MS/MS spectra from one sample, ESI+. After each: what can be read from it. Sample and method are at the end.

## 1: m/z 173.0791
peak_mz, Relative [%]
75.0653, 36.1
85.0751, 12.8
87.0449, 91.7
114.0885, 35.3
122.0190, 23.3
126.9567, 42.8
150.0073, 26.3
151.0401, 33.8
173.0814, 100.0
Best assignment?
The ion at 87.0449 would be the monomer if this is a proton-bound dimer. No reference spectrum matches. No formula scored well. It comes off at 1.5 min.

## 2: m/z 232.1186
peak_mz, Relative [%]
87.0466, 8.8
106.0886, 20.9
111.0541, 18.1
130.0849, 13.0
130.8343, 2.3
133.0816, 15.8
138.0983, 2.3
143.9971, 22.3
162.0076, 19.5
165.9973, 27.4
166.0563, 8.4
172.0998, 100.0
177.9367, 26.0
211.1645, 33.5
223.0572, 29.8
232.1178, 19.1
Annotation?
Best ion formula, uncertain: C10H18NO5+. A better scan would help confirm this. Much of the strong signal is not assigned to this ion. It comes off at 1.9 min.

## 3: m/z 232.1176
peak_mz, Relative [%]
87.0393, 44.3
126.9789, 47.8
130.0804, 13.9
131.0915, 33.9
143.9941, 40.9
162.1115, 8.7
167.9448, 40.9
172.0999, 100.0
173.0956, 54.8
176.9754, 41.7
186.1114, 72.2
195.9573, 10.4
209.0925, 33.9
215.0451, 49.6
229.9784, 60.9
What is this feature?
Best ion formula, uncertain: C10H18NO5+. A better scan would help confirm this. Much of the strong signal is not assigned to this ion. It comes off at 2.2 min.

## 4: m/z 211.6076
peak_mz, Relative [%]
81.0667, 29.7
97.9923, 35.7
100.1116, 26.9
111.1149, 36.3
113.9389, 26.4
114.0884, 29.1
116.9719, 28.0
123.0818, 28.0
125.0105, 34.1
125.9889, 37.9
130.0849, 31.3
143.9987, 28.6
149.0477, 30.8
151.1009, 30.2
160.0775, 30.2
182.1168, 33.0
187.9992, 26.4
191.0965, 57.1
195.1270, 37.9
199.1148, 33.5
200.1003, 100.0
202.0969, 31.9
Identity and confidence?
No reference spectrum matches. No formula scored well. It comes off at 3.8 min.

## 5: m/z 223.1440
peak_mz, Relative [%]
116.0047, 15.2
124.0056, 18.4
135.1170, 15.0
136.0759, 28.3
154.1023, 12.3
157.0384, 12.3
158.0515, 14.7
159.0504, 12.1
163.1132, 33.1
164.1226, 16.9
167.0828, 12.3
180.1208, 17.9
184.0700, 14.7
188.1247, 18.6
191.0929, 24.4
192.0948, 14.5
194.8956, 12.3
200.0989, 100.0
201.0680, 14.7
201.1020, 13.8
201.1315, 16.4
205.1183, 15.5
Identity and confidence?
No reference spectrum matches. No formula scored well. Small ions: 163.1132 C11H15O+, 135.1170 C10H15+. It comes off at 4.0 min.

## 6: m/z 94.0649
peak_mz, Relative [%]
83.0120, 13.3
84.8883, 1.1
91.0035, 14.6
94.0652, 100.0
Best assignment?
Best ion formula, uncertain: C6H8N+. It comes off at 4.5 min.

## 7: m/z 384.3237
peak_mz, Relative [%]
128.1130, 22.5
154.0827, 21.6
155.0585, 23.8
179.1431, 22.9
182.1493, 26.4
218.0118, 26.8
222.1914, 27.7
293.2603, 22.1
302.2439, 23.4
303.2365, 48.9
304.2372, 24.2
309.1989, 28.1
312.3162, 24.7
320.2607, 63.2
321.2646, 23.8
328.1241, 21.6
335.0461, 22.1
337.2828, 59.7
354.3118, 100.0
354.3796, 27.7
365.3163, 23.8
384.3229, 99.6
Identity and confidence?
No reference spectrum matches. No formula scored well. Mass differences fit CH2O to 354.3118, C3H9NO2 to 293.2603. It comes off at 4.6 min.

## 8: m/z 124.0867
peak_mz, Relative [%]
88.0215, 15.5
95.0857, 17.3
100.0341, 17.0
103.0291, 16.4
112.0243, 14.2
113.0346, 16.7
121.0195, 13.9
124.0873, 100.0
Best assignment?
Best ion formula, uncertain: C6H10N3+. A better scan would help confirm this. It comes off at 4.9 min.

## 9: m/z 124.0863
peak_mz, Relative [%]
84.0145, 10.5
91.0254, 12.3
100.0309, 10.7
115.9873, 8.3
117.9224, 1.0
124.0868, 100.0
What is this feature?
Best ion formula, uncertain: C6H10N3+. A better scan would help confirm this. It comes off at 5.6 min.

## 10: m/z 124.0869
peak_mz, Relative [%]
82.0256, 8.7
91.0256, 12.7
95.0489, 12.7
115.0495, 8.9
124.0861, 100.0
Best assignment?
Best ion formula, uncertain: C6H10N3+. It comes off at 5.8 min.

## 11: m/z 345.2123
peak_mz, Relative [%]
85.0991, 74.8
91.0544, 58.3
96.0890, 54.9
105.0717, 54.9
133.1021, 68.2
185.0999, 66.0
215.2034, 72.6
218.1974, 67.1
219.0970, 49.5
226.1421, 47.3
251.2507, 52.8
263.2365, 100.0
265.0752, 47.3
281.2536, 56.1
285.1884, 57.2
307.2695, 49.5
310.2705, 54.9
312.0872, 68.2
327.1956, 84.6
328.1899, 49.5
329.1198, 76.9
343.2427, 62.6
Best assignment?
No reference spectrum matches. No formula scored well. Small ions: 133.1021 C10H13+, 91.0544 C7H7+. Possible markers: 91.0544 (benzyl or tropylium). It comes off at 5.9 min.

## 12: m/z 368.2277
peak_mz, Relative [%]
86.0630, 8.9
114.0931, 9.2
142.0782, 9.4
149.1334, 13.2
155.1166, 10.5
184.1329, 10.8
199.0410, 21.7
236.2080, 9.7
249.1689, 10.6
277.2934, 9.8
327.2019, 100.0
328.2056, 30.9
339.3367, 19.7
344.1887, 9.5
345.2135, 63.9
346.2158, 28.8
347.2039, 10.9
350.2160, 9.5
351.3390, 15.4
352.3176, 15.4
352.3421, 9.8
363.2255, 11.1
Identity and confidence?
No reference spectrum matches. No formula scored well. Small ions: 149.1334 C11H17+, 114.0931 C6H12NO+. It comes off at 5.9 min.

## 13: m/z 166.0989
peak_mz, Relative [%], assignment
84.9595, 20.3, 
85.0073, 4.1, 
91.0675, 16.9, 
106.0664, 15.7, C7H8N+ (loss of CH4N2O)
107.0926, 21.5, 
123.0777, 17.8, 
124.0879, 98.8, C6H10N3+ (loss of C2H2O)
125.0702, 17.8, C6H9N2O+ (loss of C2H3N)
142.9655, 16.1, 
143.9931, 20.7, 
148.0932, 14.1, 
166.0990, 100.0, precursor
Annotation?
Likely formula C8H11N3O ([M+H]+, ion C8H12N3O+). A better scan would help confirm this. It comes off at 6.6 min.

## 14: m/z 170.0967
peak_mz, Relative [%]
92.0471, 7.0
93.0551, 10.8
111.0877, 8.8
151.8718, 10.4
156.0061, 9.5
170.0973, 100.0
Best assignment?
Best ion formula, uncertain: C12H12N+. It comes off at 7.0 min.

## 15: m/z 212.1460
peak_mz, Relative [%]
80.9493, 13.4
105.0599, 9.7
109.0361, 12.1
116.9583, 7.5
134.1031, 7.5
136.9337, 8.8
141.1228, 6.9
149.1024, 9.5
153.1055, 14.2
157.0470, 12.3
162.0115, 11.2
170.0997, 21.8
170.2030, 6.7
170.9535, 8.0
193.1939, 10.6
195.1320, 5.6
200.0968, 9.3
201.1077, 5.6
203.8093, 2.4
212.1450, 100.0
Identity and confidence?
Best ion formula, uncertain: C15H18N+. A better scan would help confirm this. It comes off at 7.0 min.

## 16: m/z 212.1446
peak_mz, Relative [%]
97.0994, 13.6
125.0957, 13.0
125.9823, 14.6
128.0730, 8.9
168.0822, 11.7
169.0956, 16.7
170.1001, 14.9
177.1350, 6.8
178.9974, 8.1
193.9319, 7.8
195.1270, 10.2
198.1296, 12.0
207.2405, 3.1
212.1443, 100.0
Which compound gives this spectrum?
Best ion formula, uncertain: C15H18N+. A better scan would help confirm this. It comes off at 7.1 min.

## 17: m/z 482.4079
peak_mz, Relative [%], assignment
87.0415, 11.9, 
89.0606, 27.6, 
111.1260, 6.8, 
117.0935, 9.2, 
133.0881, 22.1, 
177.1127, 15.5, 
181.1960, 7.1, C13H25+
183.2175, 7.4, 
189.0649, 7.5, 
191.0081, 6.8, 
225.0399, 7.0, 
239.1441, 7.0, 
242.1546, 7.3, 
267.7364, 8.7, 
271.2644, 9.6, 
283.1800, 42.4, 
367.2507, 7.1, 
421.3534, 10.4, C23H49O6+ (loss of C2H7NO)
465.3805, 100.0, C25H53O7+ (loss of NH3)
466.3863, 36.7, 
479.2720, 8.5, 
482.4066, 42.8, precursor
Annotation?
Composition C25H56NO7+; not identified further. Class: Organooxygen compounds. A better scan would help confirm this. It comes off at 7.2 min.

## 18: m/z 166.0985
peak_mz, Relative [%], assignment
124.0393, 7.5, 
124.0876, 57.4, C6H10N3+ (loss of C2H2O)
125.0683, 7.7, 
126.0465, 7.5, 
141.9833, 9.0, 
148.0887, 7.7, C8H10N3+ (loss of H2O)
166.0975, 100.0, precursor
Annotation?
Likely formula C8H11N3O ([M+H]+, ion C8H12N3O+). A better scan would help confirm this. It comes off at 7.5 min.

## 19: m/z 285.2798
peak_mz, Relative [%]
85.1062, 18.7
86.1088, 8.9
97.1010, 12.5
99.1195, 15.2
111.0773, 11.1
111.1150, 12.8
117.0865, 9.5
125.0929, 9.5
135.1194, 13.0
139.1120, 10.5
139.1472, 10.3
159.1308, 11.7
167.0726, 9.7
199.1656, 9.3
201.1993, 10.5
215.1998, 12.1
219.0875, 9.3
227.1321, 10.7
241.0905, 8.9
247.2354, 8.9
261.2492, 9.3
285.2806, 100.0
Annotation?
Best ion formula, uncertain: C18H37O2+. It comes off at 8.4 min.

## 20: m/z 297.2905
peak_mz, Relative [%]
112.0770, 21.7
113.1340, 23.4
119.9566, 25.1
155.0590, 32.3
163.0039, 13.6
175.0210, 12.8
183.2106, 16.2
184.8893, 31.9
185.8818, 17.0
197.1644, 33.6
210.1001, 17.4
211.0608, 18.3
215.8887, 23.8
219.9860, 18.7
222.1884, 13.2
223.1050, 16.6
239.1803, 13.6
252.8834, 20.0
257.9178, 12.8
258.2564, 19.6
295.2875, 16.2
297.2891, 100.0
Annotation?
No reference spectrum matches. No formula scored well. Small ions: 113.1340 C8H17+, 112.0770 C6H10NO+. It comes off at 8.7 min.

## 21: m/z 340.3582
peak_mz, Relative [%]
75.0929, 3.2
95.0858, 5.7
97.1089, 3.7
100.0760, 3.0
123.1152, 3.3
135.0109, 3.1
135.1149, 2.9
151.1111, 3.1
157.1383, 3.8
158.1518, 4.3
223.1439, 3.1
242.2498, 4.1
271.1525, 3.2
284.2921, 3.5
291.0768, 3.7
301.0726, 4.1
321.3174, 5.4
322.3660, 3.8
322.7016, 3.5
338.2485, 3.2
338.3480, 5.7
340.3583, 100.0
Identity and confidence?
Best ion formula, uncertain: C22H46NO+. This spectrum alone may not be enough to confirm it. It comes off at 9.1 min.

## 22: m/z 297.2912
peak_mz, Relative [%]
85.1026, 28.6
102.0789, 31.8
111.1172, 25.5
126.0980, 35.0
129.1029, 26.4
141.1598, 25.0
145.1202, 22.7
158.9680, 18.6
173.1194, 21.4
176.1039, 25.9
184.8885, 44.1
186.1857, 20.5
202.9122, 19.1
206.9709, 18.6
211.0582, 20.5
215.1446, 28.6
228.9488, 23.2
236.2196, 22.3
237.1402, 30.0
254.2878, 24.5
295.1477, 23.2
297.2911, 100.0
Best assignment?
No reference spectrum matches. No formula scored well. Small ions: 111.1172 C8H15+, 85.1026 C6H13+. It comes off at 9.1 min.

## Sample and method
Instrument: maXis
Study design: Skin swabs from Hadza people and from chimpanzees, plus environmental items such as repellents, were profiled by untargeted LC-MS/MS. The design compares skin of different body sites and species against control blanks.
Method: C18 reversed-phase, positive mode, maXis
Run type: blank
Title: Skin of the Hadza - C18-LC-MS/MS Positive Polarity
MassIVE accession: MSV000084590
